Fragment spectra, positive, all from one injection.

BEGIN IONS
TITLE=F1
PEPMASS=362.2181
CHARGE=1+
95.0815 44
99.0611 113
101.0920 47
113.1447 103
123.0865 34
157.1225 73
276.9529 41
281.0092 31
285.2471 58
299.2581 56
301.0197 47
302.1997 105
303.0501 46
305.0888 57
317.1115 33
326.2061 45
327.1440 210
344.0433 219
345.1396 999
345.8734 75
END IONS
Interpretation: Tentative composition C17H32NO7+. This scan alone may not settle the call. Much of the strong signal is not assigned to this ion. RT = 1.9 min

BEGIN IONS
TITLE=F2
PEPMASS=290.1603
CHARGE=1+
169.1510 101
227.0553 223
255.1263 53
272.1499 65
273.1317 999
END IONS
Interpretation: Ion formula C13H24NO6+; adduct and structure open. This scan alone may not settle the call. RT = 1.9 min

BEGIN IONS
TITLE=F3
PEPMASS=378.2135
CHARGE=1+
97.0645 729 C6H9O+
99.0447 999 C5H7O2+
111.1503 389
113.0599 727 C6H9O2+
115.0755 847 C6H11O2+
123.0807 767 C8H11O+
194.8132 342
360.1252 462
END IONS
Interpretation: Tentative composition C17H32NO8+. This scan alone may not settle the call. RT = 1.9 min

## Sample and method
Acquired on: LTQ Velos ETD
Run type: pooled QC
Method: lipidomics LC-MS/MS positive mode
Title: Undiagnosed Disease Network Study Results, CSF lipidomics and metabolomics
